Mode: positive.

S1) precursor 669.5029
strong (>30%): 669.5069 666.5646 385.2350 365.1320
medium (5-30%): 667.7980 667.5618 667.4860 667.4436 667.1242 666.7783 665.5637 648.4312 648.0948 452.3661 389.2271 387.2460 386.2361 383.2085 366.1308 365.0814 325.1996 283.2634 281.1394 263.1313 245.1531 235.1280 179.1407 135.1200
Best ion formula, uncertain: C42H69O6+. A better scan would help confirm this. Observed at 11.9 min.

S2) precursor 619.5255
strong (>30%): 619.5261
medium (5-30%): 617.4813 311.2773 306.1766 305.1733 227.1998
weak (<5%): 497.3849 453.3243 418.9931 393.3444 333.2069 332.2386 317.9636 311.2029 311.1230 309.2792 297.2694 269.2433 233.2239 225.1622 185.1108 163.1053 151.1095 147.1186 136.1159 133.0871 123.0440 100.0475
Best ion formula, uncertain: C39H71O5+. A better scan would help confirm this. Observed at 11.9 min.

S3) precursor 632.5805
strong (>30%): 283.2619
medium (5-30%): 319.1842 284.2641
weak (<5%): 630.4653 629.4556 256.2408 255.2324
[M+NH4]+ of C37H74O6; a weak lead is CCCCCCCCCCCCCCCC(=O)OCCOCCOCCOCCOCCCCCCCCCCCCC or something close to it. (p = 0.51). Observed at 11.9 min.
Ranked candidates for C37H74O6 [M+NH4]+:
- CCCCCCCCCCCCCCCC(=O)OCCOCCOCCOCCOCCCCCCCCCCCCC: 0.39
- other: 0.61
Peak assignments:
- 283.2619 C18H35O2+

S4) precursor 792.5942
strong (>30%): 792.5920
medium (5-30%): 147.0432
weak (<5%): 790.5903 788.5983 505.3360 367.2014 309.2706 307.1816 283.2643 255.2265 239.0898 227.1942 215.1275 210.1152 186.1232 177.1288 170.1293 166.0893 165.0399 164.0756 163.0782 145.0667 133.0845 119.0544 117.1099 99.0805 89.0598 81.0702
The ion is C44H83NNaO9+. Another ion of the same compound would help confirm this. Observed at 11.9 min.

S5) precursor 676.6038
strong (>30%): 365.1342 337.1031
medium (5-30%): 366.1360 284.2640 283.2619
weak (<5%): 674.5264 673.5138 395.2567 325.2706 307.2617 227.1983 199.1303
Best ion formula, uncertain: C39H82NO7+. Observed at 12.0 min.

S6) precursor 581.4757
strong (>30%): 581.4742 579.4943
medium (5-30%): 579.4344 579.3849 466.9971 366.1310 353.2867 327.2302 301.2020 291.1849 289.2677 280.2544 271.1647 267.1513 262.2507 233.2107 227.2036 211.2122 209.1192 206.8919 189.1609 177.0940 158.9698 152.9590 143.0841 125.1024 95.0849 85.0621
Best ion formula, uncertain: C33H66NaO6+. Another ion of the same compound would help confirm this. Observed at 12.0 min.

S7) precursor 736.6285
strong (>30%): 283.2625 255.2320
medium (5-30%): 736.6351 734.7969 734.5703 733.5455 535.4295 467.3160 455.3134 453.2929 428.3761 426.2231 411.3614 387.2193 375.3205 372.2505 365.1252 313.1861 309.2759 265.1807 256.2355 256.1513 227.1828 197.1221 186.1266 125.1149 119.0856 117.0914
Small ions: 119.0856 C9H11+, 117.0914 C6H13O2+. No confident formula. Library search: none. Observed at 12.1 min.

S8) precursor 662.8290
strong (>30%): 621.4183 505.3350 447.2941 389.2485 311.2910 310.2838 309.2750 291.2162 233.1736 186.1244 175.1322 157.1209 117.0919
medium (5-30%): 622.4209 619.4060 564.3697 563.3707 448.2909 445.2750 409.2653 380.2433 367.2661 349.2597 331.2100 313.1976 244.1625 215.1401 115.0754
Small ions: 115.0754 C6H11O2+. No confident formula. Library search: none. Observed at 12.1 min.

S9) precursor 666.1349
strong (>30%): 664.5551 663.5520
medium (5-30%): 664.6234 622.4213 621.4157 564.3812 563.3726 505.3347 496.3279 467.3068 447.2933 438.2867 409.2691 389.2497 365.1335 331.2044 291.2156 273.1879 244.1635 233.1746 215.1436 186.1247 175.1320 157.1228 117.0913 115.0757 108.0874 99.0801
Small ions: 117.0913 C6H13O2+, 115.0757 C6H11O2+, 99.0801 C6H11O+. No confident formula. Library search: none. Observed at 12.1 min.

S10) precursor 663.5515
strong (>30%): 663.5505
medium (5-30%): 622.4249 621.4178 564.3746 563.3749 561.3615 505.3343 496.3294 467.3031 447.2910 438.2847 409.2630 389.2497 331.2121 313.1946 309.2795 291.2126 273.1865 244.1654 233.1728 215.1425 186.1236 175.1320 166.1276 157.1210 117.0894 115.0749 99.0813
Best ion formula, uncertain: C41H75O6+. A better scan would help confirm this. Observed at 12.1 min.

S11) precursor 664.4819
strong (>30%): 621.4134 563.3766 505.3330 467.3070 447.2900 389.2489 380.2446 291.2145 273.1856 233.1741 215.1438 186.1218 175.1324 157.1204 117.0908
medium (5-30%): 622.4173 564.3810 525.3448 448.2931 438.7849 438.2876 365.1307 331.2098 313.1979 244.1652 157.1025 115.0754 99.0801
Small ions: 117.0908 C6H13O2+, 115.0754 C6H11O2+, 99.0801 C6H11O+. No confident formula. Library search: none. Observed at 12.2 min.

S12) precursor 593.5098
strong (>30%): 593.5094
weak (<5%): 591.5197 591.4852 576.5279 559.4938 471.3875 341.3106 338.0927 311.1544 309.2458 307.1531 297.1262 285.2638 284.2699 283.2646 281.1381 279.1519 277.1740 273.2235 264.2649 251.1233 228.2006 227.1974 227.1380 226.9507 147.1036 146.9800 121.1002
Best ion formula, uncertain: C35H70NaO5+. Another ion of the same compound would help confirm this. Observed at 12.2 min.

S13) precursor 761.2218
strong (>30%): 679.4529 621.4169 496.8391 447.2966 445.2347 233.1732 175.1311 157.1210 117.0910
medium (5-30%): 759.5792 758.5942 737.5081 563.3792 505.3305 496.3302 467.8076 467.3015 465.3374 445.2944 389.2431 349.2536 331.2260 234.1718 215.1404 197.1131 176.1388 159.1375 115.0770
Small ions: 159.1375 C9H19O2+, 117.0910 C6H13O2+. No confident formula. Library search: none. Observed at 12.3 min.

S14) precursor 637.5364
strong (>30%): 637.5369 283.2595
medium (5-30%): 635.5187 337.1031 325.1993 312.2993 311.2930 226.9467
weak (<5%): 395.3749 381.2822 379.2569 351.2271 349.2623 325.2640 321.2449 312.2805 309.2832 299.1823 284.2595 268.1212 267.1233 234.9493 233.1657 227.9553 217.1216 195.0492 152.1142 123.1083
Best ion formula, uncertain: C39H73O6+. A better scan would help confirm this. Observed at 12.3 min.

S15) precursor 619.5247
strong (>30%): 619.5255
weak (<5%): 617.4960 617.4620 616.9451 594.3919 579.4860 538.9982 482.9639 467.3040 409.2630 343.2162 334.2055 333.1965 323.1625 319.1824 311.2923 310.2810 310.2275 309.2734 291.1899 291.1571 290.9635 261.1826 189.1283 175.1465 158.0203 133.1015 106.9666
Best ion formula, uncertain: C39H71O5+. A better scan would help confirm this. Observed at 12.4 min.

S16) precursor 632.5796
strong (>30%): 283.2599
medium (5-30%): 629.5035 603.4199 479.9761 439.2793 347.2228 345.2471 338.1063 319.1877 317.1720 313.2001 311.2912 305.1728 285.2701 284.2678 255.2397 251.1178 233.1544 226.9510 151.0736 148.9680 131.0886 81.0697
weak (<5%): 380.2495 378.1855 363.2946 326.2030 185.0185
The ion is C37H78NO6+. A better scan would help confirm this. Much of the strong signal is not assigned to this ion. Observed at 12.4 min.

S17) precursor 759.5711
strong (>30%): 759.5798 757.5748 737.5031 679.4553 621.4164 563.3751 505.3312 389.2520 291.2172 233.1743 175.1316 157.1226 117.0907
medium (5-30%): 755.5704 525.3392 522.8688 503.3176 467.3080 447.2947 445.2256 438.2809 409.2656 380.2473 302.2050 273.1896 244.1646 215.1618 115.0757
Best ion formula, uncertain: C44H80NaO8+. Another ion of the same compound would help confirm this. Observed at 12.4 min.

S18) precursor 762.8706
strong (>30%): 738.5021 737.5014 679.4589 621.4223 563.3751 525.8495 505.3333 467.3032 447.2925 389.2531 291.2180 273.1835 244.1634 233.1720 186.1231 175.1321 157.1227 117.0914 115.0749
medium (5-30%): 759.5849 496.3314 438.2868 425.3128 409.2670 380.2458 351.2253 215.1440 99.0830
Small ions: 157.1227 C9H17O2+, 117.0914 C6H13O2+. No confident formula. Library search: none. Observed at 12.5 min.

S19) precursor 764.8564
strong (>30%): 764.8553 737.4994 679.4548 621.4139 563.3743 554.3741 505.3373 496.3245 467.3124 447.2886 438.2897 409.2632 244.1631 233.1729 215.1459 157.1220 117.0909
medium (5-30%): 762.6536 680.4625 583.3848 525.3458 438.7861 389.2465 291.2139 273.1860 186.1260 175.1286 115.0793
Small ions: 157.1220 C9H17O2+, 117.0909 C6H13O2+. No confident formula. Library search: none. Observed at 12.5 min.

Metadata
Organism: Homo sapiens
Instrument: maXis
Study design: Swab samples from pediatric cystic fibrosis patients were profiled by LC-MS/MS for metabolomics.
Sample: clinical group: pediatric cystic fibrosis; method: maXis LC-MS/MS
Study: Pediatric CF samples
Tags: Cystic fibrosis, pediatric
